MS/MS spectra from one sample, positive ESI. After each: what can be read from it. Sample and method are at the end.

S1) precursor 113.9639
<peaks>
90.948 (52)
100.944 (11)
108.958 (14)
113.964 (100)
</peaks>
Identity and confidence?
Reads as iron adduct ion (FeC2H4NO+). Estimated probability 0.96. Observed at 14.9 min.

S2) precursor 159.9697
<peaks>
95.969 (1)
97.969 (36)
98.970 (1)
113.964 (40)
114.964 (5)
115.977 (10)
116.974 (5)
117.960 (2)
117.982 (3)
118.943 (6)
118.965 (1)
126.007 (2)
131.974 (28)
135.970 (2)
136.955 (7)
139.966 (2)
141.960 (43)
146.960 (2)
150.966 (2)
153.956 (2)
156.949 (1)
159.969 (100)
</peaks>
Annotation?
Reads as inorganic or metal-containing ion. Estimated probability 0.80. Observed at 14.9 min.

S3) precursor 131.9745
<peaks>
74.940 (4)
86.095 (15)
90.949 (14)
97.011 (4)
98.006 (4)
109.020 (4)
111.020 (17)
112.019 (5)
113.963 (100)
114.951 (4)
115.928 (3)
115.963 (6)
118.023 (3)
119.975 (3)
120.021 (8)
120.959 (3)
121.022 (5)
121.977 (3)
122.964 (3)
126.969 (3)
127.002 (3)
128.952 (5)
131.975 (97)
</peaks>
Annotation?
Reads as inorganic or metal-containing ion. Estimated probability 0.80. Observed at 14.9 min.

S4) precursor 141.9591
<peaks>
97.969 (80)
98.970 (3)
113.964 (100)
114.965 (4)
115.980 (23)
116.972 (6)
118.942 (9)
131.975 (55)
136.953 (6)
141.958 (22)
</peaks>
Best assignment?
Reads as inorganic or metal-containing ion. Estimated probability 0.80. Observed at 14.9 min.

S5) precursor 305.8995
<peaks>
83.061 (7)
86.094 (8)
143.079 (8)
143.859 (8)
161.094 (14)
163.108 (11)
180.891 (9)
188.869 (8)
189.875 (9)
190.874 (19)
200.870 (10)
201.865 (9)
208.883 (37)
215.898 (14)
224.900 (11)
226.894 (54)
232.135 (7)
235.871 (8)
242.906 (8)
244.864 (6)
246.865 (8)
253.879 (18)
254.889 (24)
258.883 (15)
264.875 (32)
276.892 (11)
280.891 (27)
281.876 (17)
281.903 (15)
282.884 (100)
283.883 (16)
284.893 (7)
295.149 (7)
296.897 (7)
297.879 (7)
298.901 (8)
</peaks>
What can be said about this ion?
Reads as inorganic or metal-containing ion. This scan alone may not settle the call. Estimated probability 0.77. Observed at 14.9 min.

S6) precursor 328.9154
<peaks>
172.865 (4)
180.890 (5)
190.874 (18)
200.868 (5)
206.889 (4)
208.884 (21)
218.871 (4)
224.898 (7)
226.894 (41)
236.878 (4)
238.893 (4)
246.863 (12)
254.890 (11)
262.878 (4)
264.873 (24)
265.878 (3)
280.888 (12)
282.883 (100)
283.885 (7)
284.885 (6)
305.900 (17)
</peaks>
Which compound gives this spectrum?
Reads as inorganic or metal-containing ion. Estimated probability 0.80. Observed at 14.9 min.

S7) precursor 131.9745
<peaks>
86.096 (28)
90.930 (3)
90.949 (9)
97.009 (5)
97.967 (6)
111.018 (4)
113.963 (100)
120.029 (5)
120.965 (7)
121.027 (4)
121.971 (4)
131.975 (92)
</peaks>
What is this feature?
Reads as inorganic or metal-containing ion. Estimated probability 0.80. Observed at 14.9 min.

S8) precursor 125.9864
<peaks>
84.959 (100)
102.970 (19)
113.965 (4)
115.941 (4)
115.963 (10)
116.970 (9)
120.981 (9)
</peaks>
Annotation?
Reads as calcium adduct ion (CaC3H4NO2+). Estimated probability 0.65. Observed at 14.9 min.

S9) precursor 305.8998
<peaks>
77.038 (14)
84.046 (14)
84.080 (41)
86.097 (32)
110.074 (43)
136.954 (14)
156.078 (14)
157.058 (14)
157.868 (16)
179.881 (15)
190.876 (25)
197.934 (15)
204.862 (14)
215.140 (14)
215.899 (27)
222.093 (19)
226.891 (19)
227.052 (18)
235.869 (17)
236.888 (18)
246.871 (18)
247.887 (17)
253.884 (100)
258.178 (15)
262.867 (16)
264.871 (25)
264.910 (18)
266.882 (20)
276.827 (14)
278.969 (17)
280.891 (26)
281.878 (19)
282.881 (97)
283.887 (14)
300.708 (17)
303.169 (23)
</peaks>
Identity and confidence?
Reads as inorganic or metal-containing ion. This scan alone may not settle the call. Estimated probability 0.71. Observed at 15.0 min.

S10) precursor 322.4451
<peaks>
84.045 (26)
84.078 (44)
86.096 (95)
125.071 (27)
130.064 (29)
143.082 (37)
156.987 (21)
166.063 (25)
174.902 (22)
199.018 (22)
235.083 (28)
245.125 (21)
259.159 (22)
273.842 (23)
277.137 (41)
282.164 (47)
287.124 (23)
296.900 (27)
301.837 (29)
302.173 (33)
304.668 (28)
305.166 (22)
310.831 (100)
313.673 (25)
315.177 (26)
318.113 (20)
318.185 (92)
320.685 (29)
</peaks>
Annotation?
Low-mass fragments fit 86.096 C5H12N+, 84.045 C4H6NO+. Often a marker: 86.096 (leucine or isoleucine immonium), 84.045 (glutamate or glutamine fragment); isomers are possible. No confident formula. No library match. Observed at 15.0 min.

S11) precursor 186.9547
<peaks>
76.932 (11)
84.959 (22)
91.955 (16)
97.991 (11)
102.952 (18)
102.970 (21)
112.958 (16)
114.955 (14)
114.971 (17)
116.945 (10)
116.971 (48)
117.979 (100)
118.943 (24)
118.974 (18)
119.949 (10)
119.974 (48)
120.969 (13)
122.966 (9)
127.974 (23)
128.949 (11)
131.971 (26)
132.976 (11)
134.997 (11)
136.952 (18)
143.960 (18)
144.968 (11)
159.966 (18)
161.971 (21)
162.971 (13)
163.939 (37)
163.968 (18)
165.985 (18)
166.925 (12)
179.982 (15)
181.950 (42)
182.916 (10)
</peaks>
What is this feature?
Reads as inorganic or metal-containing ion. This scan alone may not settle the call. Estimated probability 0.78. Observed at 15.0 min.

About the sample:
Organism: Mus musculus
Instrument: maXis
Preparation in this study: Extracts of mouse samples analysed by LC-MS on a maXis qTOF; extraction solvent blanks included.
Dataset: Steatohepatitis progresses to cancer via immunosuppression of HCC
